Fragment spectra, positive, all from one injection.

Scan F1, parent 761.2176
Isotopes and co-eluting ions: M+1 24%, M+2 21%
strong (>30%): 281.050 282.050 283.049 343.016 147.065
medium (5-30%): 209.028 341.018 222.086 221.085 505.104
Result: Reads as siloxane background ion. A better scan would help confirm this. tR 859 s. CE 15.

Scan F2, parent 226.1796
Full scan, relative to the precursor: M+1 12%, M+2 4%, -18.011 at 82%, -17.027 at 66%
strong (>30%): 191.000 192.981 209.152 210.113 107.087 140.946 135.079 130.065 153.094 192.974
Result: Ion formula probably C13H24NO2+. Some main peaks are unassigned, so the spectrum may be mixed. tR 910 s. CE 15.

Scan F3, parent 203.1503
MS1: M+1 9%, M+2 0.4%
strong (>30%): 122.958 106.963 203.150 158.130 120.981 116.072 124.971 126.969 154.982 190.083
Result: Ion formula probably C8H19N4O2+. A better scan would help confirm this. Some main peaks are unassigned, so the spectrum may be mixed. tR 873 s. CE 15.

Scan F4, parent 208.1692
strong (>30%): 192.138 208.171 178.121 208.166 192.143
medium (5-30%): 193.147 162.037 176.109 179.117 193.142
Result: Ion formula probably C13H22NO+. tR 925 s. CE 15.

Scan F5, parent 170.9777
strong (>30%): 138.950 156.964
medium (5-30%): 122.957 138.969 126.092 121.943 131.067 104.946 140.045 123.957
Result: Reads as inorganic or metal-containing ion. The spectrum may be mixed. tR 822 s. CE 15.

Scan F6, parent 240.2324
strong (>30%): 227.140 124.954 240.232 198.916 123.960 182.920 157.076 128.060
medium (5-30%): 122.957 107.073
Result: Formula: undetermined. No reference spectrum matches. The spectrum may be mixed. tR 870 s. CE 15.

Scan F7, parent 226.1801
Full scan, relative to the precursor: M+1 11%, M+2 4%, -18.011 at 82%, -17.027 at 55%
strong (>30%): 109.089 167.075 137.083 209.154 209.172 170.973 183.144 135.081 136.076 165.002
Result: Ion formula probably C13H24NO2+. Some main peaks are unassigned, so the spectrum may be mixed. tR 896 s. CE 15.

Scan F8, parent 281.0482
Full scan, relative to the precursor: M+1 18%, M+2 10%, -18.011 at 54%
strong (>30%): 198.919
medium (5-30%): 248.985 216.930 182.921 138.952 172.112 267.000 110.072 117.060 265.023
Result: Formula: undetermined. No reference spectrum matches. tR 866 s. CE 15.

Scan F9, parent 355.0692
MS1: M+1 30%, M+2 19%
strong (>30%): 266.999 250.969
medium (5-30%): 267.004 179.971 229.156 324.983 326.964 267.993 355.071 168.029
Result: Formula: undetermined. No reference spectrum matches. tR 923 s. CE 15.

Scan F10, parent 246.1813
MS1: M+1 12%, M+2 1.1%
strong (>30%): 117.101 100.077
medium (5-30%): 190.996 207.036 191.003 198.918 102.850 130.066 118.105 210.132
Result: Small ions: 117.101 C5H13N2O+, 100.077 C5H10NO+. Formula: undetermined. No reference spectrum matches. tR 858 s. CE 15.

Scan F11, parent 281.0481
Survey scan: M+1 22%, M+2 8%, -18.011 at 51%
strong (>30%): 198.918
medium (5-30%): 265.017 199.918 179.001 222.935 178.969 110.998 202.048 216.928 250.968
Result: Formula: undetermined. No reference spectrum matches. tR 833 s. CE 15.

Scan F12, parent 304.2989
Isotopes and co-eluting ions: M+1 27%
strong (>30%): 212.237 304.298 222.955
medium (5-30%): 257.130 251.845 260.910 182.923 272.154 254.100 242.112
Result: Tentatively Benzododecinium, CCCCCCCCCCCC[N+](C)(C)Cc1ccccc1 or a related isomer (C21H38N, [M]+). Some main peaks are unassigned, so the spectrum may be mixed. tR 917 s. CE 15.

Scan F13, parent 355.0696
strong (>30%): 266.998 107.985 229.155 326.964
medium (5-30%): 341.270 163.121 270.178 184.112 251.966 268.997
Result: Formula: undetermined. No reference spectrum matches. tR 907 s. CE 15.

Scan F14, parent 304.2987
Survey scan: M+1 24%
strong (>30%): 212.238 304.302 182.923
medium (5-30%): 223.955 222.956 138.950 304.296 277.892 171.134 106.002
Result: Tentatively Benzododecinium, CCCCCCCCCCCC[N+](C)(C)Cc1ccccc1 or a related isomer (C21H38N, [M]+). Some main peaks are unassigned, so the spectrum may be mixed. tR 900 s. CE 15.

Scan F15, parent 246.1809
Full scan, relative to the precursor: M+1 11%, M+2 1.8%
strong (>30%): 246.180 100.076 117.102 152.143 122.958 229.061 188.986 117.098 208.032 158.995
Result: Small ions: 117.102 C5H13N2O+. Formula: undetermined. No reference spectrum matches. tR 906 s. CE 15.

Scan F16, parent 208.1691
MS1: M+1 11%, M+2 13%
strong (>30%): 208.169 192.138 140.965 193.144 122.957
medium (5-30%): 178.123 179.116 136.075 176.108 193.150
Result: Ion formula probably C13H22NO+. tR 895 s. CE 15.

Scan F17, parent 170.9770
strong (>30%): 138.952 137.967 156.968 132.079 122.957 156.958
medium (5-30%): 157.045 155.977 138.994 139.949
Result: Reads as inorganic or metal-containing ion. The spectrum may be mixed. tR 839 s. CE 15.

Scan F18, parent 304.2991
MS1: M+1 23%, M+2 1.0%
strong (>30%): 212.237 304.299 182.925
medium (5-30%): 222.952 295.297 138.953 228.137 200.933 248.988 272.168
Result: Tentatively Benzododecinium, CCCCCCCCCCCC[N+](C)(C)Cc1ccccc1 or a related isomer (C21H38N, [M]+). Some main peaks are unassigned, so the spectrum may be mixed. tR 869 s. CE 15.

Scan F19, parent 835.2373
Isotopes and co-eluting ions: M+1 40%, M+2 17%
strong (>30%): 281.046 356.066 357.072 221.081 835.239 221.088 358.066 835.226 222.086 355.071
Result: Reads as siloxane background ion. A better scan would help confirm this. tR 842 s. CE 15.

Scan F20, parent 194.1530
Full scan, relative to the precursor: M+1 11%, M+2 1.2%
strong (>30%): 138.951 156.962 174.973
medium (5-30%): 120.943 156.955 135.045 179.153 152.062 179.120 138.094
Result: Formula: undetermined. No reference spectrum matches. tR 838 s. CE 15.

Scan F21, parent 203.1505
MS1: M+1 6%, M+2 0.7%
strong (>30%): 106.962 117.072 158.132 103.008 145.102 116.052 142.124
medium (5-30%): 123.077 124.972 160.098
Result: The ion is C8H19N4O2+. A better scan would help confirm this. Some main peaks are unassigned, so the spectrum may be mixed. tR 890 s. CE 15.

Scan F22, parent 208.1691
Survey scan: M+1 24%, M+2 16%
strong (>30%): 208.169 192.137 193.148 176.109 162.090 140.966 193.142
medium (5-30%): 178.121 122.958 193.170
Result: Ion formula probably C13H22NO+. Some main peaks are unassigned, so the spectrum may be mixed. tR 909 s. CE 15.

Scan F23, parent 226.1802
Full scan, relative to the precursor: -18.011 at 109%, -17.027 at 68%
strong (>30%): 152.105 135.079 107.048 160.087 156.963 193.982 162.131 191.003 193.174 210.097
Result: Ion formula probably C13H24NO2+. A better scan would help confirm this. Some main peaks are unassigned, so the spectrum may be mixed. tR 831 s. CE 15.

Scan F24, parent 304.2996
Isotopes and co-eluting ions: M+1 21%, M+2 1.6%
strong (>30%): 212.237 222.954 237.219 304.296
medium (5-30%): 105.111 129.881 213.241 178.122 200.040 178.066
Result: Tentatively Benzododecinium, CCCCCCCCCCCC[N+](C)(C)Cc1ccccc1 or a related isomer (C21H38N, [M]+). Some main peaks are unassigned, so the spectrum may be mixed. tR 852 s. CE 15.

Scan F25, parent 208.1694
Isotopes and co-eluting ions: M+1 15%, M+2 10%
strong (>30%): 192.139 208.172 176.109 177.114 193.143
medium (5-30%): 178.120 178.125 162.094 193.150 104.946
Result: Ion formula probably C13H22NO+. tR 877 s. CE 15.

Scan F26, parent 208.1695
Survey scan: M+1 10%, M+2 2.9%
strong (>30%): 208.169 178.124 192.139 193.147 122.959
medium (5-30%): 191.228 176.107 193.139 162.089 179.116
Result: Ion formula probably C13H22NO+. tR 845 s. CE 15.

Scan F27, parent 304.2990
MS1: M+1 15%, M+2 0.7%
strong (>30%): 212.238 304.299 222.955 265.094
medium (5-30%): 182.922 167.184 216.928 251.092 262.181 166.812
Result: Tentatively Benzododecinium, CCCCCCCCCCCC[N+](C)(C)Cc1ccccc1 or a related isomer (C21H38N, [M]+). Some main peaks are unassigned, so the spectrum may be mixed. tR 885 s. CE 15.

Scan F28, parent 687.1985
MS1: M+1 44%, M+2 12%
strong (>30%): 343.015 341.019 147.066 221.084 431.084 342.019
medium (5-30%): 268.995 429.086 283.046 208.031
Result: Candidate ion formulas, none certain: C25H40N2O18P+, score 0.09. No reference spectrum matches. tR 918 s. CE 15.

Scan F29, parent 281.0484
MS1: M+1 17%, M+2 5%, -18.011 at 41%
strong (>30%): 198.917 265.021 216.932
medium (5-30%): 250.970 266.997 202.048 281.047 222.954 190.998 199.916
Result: Formula: undetermined. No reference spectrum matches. tR 915 s. CE 15.

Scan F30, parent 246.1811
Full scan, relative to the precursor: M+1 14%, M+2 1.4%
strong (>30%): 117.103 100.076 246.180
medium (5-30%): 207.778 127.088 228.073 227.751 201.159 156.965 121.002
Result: Small ions: 127.088 C6H11N2O+, 117.103 C5H13N2O+. Candidate ion formulas, none certain: C11H24N3O3+, score 0.12. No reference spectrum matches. tR 889 s. CE 15.

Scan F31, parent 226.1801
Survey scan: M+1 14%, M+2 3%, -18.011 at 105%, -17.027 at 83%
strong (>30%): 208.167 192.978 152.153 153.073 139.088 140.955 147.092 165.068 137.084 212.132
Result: Ion formula probably C13H24NO2+. Some main peaks are unassigned, so the spectrum may be mixed. tR 862 s. CE 15.

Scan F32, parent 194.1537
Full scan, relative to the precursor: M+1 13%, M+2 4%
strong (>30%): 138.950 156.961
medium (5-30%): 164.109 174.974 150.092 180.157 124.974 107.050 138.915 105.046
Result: Small ions: 150.092 C9H12NO+, 107.050 C7H7O+. Formula: undetermined. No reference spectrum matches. tR 910 s. CE 15.

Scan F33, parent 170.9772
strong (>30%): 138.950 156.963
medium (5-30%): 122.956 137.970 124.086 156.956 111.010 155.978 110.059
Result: Reads as inorganic or metal-containing ion. The spectrum may be mixed. tR 871 s. CE 15.

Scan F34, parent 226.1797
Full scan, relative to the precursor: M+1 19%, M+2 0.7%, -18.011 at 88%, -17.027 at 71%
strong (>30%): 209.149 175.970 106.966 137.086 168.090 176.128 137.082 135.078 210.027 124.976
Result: Ion formula probably C13H24NO2+. Some main peaks are unassigned, so the spectrum may be mixed. tR 848 s. CE 15.

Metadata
Mass spectrometer: Waters SYNAPT G2-S
